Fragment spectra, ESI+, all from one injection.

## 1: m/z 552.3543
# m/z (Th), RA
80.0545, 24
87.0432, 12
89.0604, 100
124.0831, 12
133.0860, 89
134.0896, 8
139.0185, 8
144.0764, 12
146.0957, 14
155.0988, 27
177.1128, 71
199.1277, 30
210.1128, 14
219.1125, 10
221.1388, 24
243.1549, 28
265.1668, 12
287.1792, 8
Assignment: Tentative composition C30H50NO8+. (p = 0.69). Elutes at 3.8 min.
Peak assignments: 287.1792 = C22H23+; 265.1668 = C15H23NO3+•; 210.1128 = C11H16NO3+; 146.0957 = C10H12N+; 87.0432 = C4H7O2+

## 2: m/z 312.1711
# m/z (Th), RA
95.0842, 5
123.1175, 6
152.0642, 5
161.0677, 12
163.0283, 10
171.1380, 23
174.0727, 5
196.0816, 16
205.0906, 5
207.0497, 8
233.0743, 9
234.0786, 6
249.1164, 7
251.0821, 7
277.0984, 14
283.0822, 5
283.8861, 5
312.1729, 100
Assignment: Low-mass fragments fit 171.1380 C10H19O2+, 123.1175 C9H15+. Elutes at 5.0 min.

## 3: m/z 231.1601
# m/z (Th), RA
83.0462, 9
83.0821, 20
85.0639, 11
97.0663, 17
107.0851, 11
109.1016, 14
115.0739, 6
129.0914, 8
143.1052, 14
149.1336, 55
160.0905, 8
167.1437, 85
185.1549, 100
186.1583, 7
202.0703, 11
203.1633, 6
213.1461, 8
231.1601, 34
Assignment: Ion formula C12H23O4+; adduct and structure open. A better scan would help confirm this. Elutes at 4.1 min.

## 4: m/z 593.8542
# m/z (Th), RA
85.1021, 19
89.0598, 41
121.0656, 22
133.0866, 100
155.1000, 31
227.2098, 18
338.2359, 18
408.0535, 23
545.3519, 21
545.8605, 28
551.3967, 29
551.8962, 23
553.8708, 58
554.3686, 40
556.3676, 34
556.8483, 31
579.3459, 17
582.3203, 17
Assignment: Low-mass fragments fit 89.0598 C4H9O2+. Elutes at 6.0 min.

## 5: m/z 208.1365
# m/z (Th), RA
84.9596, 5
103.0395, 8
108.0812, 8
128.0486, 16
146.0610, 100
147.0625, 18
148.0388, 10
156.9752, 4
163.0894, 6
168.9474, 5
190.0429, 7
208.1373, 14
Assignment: Unknown. Elutes at 1.0 min.

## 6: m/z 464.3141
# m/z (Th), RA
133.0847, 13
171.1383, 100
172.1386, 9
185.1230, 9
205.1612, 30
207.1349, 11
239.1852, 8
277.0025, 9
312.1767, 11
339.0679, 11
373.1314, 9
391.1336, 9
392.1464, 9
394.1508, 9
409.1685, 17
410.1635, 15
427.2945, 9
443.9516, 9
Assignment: Low-mass fragments fit 171.1383 C10H19O2+. Elutes at 5.1 min.

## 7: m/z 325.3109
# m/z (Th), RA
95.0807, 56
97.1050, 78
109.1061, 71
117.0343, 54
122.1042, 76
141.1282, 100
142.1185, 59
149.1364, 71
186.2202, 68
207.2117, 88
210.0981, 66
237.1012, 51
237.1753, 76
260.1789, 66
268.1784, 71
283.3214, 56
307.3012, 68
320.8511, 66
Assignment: Tentative composition C21H41O2+. Much of the strong signal is not assigned to this ion. Elutes at 7.1 min.

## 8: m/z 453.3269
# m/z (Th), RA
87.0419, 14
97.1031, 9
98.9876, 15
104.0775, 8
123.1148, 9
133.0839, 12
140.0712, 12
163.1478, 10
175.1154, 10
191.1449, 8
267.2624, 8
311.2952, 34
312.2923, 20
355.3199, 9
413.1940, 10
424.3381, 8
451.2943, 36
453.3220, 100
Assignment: Low-mass fragments fit 163.1478 C12H19+, 140.0712 C7H10NO2+. Elutes at 8.0 min.

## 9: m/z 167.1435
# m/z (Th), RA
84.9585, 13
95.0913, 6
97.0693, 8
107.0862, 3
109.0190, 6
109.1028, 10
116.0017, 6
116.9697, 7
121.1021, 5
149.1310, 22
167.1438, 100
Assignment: C11H19O+; most likely C11H18O as [M+H]+. No structure assigned. Elutes at 4.1 min.

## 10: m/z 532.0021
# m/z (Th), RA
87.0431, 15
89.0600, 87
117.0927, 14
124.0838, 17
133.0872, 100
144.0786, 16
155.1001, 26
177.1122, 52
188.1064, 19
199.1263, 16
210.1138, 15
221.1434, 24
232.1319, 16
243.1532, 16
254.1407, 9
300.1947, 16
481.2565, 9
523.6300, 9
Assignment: Low-mass fragments fit 89.0600 C4H9O2+, 87.0431 C4H7O2+. Elutes at 3.8 min.

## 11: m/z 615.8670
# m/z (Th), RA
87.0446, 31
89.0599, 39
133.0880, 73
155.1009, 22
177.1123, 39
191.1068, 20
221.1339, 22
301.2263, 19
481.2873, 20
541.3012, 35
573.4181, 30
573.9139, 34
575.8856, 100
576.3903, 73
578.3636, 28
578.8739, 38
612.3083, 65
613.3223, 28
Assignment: Low-mass fragments fit 89.0599 C4H9O2+, 87.0446 C4H7O2+. Elutes at 6.0 min.

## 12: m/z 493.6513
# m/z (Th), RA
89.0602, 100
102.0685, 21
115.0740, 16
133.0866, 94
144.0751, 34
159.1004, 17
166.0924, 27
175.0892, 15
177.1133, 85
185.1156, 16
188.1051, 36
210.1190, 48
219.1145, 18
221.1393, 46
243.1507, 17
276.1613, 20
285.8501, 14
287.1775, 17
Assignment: Low-mass fragments fit 89.0602 C4H9O2+. Elutes at 3.7 min.

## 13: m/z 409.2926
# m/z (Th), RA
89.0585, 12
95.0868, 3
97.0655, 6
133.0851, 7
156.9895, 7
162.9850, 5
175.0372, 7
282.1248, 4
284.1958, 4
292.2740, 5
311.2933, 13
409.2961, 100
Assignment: Tentative composition C24H41O5+. A better scan would help confirm this. (p = 0.69). Elutes at 8.0 min.
Peak assignments: 409.2961 = precursor; 311.2933 = C20H39O2+ loss of C4H2O3; 97.0655 = C6H9O+

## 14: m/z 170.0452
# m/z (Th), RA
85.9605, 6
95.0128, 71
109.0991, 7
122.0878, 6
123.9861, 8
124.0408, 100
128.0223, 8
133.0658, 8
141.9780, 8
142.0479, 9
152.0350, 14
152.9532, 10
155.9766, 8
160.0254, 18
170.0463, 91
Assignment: Losses from the precursor: H2O to 152.0350, C2H5NO2 to 95.0128. Low-mass fragments fit 95.0128 C5H3O2+. Elutes at 0.7 min.

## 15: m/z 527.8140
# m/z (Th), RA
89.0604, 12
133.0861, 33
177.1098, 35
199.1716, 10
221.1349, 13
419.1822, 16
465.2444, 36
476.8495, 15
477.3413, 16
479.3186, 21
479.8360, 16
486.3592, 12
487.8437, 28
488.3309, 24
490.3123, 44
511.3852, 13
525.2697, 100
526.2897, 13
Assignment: Low-mass fragments fit 89.0604 C4H9O2+. Elutes at 5.7 min.

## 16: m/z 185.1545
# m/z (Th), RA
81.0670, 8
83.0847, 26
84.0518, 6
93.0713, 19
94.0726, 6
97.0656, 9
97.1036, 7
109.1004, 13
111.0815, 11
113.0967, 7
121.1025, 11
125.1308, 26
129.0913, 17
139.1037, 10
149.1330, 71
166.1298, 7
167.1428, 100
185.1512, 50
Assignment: Losses from the precursor: H2O to 167.1428, 2 H2O to 149.1330, C4H8 to 129.0913. Candidate ion formulas, none certain: C11H21O2+ (score 0.87, explains 54%). If right, neutral C11H20O2, [M+H]+. Assuming C11H21O2+: main product ions: 167.1428 C11H19O+, 149.1330 C11H17+, 129.0913 C7H13O2+, 113.0967 C7H13O+, 109.1004 C8H13+, 97.0656 C6H9O+, 83.0847 C6H11+. Elutes at 4.1 min.

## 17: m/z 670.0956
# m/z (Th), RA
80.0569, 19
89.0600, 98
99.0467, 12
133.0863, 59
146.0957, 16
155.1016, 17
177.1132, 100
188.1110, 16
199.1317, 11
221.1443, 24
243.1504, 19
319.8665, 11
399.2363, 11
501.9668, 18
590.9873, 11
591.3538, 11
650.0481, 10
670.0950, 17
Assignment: Low-mass fragments fit 146.0957 C10H12N+, 89.0600 C4H9O2+. Elutes at 4.0 min.

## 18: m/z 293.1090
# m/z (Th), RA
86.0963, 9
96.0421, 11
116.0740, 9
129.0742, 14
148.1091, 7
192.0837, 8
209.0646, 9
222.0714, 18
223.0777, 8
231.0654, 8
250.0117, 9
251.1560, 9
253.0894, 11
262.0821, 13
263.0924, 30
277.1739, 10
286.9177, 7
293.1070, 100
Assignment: Low-mass fragments fit 86.0963 C5H12N+. Elutes at 1.9 min.

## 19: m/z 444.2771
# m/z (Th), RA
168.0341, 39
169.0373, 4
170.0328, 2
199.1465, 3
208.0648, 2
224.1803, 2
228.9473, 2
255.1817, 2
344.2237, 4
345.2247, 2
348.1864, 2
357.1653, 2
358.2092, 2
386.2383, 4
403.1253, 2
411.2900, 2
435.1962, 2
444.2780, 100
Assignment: Tentative composition C23H42NO5S+. Elutes at 5.2 min.

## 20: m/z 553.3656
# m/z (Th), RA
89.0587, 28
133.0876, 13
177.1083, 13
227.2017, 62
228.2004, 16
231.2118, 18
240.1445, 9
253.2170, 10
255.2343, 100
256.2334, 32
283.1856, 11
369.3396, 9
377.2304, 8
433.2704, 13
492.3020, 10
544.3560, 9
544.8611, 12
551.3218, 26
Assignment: Low-mass fragments fit 89.0587 C4H9O2+. Elutes at 6.7 min.

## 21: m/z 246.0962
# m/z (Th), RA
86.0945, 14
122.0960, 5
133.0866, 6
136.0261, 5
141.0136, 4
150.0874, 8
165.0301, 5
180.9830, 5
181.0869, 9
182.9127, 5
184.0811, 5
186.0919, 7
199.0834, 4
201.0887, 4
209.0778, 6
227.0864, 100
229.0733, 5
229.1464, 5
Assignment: Low-mass fragments fit 122.0960 C8H12N+. Elutes at 2.4 min.

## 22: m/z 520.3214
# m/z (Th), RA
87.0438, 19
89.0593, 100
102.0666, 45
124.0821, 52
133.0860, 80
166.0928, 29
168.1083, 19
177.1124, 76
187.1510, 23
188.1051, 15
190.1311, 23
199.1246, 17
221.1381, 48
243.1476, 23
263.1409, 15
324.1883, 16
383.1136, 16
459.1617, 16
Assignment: Low-mass fragments fit 89.0593 C4H9O2+, 87.0438 C4H7O2+. Elutes at 4.0 min.

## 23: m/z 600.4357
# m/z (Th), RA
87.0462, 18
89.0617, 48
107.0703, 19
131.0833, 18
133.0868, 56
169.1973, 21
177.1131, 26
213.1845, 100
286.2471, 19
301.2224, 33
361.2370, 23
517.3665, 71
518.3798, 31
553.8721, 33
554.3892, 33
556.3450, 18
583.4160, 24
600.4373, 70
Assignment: Low-mass fragments fit 107.0703 C4H11O3+. Elutes at 5.9 min.

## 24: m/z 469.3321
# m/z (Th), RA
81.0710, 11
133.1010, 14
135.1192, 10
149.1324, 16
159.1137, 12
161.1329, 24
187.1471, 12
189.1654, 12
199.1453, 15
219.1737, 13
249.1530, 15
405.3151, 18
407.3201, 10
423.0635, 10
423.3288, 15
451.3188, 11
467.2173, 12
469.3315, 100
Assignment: Ion formula C30H45O4+; adduct and structure open. Elutes at 4.3 min.

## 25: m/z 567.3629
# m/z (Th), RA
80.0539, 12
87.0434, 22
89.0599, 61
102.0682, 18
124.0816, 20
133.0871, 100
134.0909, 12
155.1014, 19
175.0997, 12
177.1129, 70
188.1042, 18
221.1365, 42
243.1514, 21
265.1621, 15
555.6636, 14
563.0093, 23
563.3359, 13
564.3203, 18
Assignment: Low-mass fragments fit 89.0599 C4H9O2+, 87.0434 C4H7O2+. Elutes at 3.8 min.

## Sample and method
Source: Homo sapiens
MS platform: maXis
Study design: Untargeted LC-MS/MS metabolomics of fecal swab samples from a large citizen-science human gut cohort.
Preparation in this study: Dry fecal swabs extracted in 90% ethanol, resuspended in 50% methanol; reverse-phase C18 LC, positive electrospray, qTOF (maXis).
Material: feces
Extract: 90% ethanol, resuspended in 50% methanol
Clinical group: unhealthy (not otherwise specified)
Project: AmericanGut3K dataset
Repository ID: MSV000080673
